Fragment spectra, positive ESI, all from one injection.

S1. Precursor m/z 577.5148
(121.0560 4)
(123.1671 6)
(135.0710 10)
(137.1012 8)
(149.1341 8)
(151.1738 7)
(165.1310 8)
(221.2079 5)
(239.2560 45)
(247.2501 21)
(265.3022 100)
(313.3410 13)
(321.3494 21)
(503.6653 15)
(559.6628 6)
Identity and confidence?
Ion formula C37H69O4+; adduct and structure open. A better scan would help confirm this. Eluted at 4349 s.

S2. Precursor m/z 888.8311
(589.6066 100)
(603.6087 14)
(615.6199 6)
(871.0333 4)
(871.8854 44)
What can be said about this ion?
Best ion formula, uncertain: C57H110NO5+. A better scan would help confirm this. Some main peaks are unassigned, so the spectrum may be mixed. Eluted at 4344 s.

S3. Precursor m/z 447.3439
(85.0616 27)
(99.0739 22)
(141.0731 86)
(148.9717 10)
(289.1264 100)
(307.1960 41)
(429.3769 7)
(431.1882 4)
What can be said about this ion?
Best ion formula, uncertain: C28H47O4+. A better scan would help confirm this. Some main peaks are unassigned, so the spectrum may be mixed. Eluted at 4371 s.

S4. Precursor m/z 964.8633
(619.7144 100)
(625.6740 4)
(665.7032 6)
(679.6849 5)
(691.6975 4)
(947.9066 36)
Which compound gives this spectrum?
Best ion formula, uncertain: C63H114NO5+. A better scan would help confirm this. Eluted at 4364 s.

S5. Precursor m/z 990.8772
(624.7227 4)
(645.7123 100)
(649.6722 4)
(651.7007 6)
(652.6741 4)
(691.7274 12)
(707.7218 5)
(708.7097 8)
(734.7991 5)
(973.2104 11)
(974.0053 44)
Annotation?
Best ion formula, uncertain: C65H116NO5+. A better scan would help confirm this. Confidence 0.72. Eluted at 4367 s.
Annotated peaks: m/z 651.7007 C44H91O2+; m/z 652.6741 C46H86N+

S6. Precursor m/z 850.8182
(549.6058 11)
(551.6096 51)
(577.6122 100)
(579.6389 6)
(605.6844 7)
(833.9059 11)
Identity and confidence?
Best ion formula, uncertain: C54H108NO5+. A better scan would help confirm this. Confidence 0.82. Eluted at 4364 s.
Annotated peaks: m/z 551.6096 C38H79O+

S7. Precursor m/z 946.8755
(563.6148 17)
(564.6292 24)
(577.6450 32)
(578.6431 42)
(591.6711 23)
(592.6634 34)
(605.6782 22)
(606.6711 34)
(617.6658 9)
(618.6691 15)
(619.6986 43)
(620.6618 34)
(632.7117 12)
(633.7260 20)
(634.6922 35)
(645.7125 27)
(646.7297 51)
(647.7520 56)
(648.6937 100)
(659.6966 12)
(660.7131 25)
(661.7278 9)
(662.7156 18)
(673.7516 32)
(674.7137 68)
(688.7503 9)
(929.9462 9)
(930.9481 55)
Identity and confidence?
Best ion formula, uncertain: C60H116NO6+. Eluted at 4370 s.

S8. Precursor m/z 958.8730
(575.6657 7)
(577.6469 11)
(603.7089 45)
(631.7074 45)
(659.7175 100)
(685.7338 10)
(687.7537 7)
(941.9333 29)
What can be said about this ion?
Best ion formula, uncertain: C61H116NO6+. A better scan would help confirm this. Eluted at 4352 s.

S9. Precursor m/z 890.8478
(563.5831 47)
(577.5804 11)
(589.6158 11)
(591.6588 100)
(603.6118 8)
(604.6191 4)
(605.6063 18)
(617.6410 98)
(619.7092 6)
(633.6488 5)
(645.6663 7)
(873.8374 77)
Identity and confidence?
Best ion formula, uncertain: C57H112NO5+. A better scan would help confirm this. Eluted at 4375 s.

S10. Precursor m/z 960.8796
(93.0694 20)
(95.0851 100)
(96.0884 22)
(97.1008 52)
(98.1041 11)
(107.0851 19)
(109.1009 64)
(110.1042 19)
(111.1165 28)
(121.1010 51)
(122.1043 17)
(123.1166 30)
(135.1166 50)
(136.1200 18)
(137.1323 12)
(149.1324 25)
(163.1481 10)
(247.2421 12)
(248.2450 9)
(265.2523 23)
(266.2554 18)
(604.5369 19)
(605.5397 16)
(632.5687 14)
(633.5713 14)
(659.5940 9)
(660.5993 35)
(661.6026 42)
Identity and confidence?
Best ion formula, uncertain: C61H116NO6+. Eluted at 4354 s.

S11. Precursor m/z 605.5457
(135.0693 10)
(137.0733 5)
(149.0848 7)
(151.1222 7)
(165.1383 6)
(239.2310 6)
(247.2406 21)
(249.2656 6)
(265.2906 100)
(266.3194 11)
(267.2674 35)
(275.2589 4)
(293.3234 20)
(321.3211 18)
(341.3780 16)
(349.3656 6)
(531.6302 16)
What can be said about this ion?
Ion formula C39H73O4+; adduct and structure open. A better scan would help confirm this. Eluted at 4354 s.

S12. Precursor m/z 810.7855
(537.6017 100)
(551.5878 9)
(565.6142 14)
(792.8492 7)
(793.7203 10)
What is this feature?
Best ion formula, uncertain: C51H104NO5+. A better scan would help confirm this. Eluted at 4343 s.

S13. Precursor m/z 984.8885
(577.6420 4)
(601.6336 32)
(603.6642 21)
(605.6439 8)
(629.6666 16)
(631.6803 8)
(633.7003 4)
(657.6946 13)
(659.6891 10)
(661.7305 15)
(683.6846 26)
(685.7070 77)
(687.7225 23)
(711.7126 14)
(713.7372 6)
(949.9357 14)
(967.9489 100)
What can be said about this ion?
Best ion formula, uncertain: C63H118NO6+. Eluted at 4366 s.

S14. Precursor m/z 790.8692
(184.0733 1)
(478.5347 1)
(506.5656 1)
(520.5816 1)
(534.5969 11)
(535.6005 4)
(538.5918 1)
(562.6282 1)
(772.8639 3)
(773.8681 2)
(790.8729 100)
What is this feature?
[M+H]+ of C54H111NO; a weak lead is N,N-dioctadecyloctadecan-1-amine oxide, CCCCCCCCCCCCCCCCCC[N+]([O-])(CCCCCCCCCCCCCCCCCC)CCCCCCCCCCCCCCCCCC or something close to it. Confidence 0.60. Eluted at 4360 s.
Chance of each structure for C54H111NO [M+H]+: N,N-dioctadecyloctadecan-1-amine oxide, CCCCCCCCCCCCCCCCCC[N+]([O-])(CCCCCCCCCCCCCCCCCC)CCCCCCCCCCCCCCCCCC, p=60%; not listed, p=40%
Annotated peaks: m/z 478.5347 C33H68N+; m/z 506.5656 C35H72N+; m/z 520.5816 C36H74N+; m/z 534.5969 C37H76N+; m/z 538.5918 C36H76NO+; m/z 562.6282 C39H80N+; m/z 772.8639 C54H110N+ loss of H2O; m/z 790.8729 precursor

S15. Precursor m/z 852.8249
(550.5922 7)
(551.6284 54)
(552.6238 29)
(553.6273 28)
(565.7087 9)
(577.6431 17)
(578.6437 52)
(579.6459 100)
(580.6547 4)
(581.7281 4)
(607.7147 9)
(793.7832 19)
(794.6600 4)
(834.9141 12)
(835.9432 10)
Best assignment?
Best ion formula, uncertain: C54H108NO5+. The selected precursor is its M+2 isotope peak. Eluted at 4373 s.

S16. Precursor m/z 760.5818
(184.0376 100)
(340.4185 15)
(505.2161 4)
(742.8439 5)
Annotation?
Likely the lipid PC 34:1 (C42H82NO8P, [M+H]+). A better scan would help confirm this. Confidence 0.71. Eluted at 4374 s.
Annotated peaks: m/z 184.0376 C4H11NO5P+

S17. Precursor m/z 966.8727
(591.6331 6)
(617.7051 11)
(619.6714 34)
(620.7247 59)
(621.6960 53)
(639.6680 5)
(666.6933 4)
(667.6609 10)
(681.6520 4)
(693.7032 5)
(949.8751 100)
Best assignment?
Best ion formula, uncertain: C63H114NO5+. The selected precursor is its M+2 isotope peak. Eluted at 4369 s.

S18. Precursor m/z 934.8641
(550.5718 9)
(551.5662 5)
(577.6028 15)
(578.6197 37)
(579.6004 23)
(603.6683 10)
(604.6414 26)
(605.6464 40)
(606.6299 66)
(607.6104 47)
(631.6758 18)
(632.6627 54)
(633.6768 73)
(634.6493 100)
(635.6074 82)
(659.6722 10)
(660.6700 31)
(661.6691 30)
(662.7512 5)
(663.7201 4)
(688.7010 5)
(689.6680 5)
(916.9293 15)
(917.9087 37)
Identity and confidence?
Best ion formula, uncertain: C59H114NO6+. The selected precursor is its M+2 isotope peak. Eluted at 4357 s.

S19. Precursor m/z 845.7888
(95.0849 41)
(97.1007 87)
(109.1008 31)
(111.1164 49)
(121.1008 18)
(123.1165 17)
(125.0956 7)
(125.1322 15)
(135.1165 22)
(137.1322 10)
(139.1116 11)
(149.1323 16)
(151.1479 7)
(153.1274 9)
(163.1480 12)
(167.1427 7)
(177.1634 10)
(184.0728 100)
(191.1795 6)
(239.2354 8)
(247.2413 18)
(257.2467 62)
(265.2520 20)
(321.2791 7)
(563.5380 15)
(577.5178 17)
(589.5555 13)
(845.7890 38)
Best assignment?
By mass alone: 167.1427 C11H19O+, 163.1480 C12H19+, 153.1274 C10H17O+, 151.1479 C11H19+, 149.1323 C11H17+, 139.1116 C9H15O+, 137.1322 C10H17+, 135.1165 C10H15+, 125.1322 C9H17+, 123.1165 C9H15+, 121.1008 C9H13+, 111.1164 C8H15+, 109.1008 C8H13+, 97.1007 C7H13+, 95.0849 C7H11+. Eluted at 4351 s.

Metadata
Organism: Homo sapiens
MS platform: LTQ Orbitrap Velos
Time: 24 hours
Treatment: mock infection
Method: lipidomics, positive mode
Material: Calu-3 2B4 cells
Data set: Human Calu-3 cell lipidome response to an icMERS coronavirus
